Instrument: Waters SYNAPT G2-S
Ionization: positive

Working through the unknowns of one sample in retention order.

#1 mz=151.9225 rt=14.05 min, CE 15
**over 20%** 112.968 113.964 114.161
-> Likely inorganic or metal-containing ion. This scan alone may not settle the call. Estimated probability 0.78.

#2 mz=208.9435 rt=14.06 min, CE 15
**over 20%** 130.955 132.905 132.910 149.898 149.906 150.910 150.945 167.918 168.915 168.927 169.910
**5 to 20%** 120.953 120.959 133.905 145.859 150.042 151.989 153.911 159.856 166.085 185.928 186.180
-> Likely inorganic or metal-containing ion. This scan alone may not settle the call. Estimated probability 0.78.

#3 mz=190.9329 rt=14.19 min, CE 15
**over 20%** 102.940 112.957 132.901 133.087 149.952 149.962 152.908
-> Likely inorganic or metal-containing ion. This scan alone may not settle the call. Estimated probability 0.78.

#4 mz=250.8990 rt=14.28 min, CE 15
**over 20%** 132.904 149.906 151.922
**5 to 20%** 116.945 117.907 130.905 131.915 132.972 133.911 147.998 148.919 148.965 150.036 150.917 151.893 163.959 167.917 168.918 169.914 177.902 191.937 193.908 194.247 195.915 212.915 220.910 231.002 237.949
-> Likely inorganic or metal-containing ion. This scan alone may not settle the call. Estimated probability 0.78.

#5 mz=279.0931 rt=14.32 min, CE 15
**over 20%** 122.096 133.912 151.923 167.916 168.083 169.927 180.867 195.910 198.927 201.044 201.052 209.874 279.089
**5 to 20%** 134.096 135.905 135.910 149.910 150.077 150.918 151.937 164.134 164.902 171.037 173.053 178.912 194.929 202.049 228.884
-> Tentative composition C18H16OP+. Much of the strong signal is not assigned to this ion. The spectrum may be mixed.

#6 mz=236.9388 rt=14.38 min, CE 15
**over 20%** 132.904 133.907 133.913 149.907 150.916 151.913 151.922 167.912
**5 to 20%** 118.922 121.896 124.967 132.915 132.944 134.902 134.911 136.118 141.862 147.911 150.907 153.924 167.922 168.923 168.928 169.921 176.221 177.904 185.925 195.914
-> Likely inorganic or metal-containing ion. Estimated probability 0.80.

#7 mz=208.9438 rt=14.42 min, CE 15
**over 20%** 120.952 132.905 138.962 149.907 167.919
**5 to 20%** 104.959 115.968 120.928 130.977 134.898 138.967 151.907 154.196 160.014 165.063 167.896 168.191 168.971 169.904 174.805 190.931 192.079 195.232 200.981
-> Likely inorganic or metal-containing ion. This scan alone may not settle the call. Estimated probability 0.77.

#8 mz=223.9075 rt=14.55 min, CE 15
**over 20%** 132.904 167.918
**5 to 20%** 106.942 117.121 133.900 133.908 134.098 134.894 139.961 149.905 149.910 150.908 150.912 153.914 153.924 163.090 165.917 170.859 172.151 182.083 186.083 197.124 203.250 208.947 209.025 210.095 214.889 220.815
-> Likely inorganic or metal-containing ion. This scan alone may not settle the call. Estimated probability 0.78.

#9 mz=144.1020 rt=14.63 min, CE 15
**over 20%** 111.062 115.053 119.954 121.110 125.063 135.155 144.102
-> Tentative composition C7H14NO2+. Much of the strong signal is not assigned to this ion.

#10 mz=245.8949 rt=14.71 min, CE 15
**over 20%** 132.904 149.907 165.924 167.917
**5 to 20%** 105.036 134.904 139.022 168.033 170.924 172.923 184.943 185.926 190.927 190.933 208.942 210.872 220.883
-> Likely inorganic or metal-containing ion. Estimated probability 0.80.

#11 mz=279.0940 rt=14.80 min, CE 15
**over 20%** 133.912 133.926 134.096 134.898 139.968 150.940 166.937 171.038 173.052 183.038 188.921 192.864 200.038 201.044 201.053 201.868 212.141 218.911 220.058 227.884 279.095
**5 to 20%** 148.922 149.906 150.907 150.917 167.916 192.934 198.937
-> Composition C18H16OP+; not identified further. This scan alone may not settle the call. Much of the strong signal is not assigned to this ion.

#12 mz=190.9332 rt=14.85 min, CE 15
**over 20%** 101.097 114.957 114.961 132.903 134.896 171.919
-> Likely inorganic or metal-containing ion. This scan alone may not settle the call. Estimated probability 0.78.

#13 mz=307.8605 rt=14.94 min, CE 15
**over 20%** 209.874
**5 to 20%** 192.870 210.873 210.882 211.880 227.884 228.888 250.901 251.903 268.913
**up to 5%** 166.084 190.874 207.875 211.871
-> Likely inorganic or metal-containing ion. Estimated probability 0.80.

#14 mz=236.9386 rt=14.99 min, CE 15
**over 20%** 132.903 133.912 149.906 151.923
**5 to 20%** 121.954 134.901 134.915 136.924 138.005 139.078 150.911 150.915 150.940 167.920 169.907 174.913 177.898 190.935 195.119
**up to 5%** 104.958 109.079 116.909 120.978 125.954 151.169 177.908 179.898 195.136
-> Likely inorganic or metal-containing ion. Estimated probability 0.80.
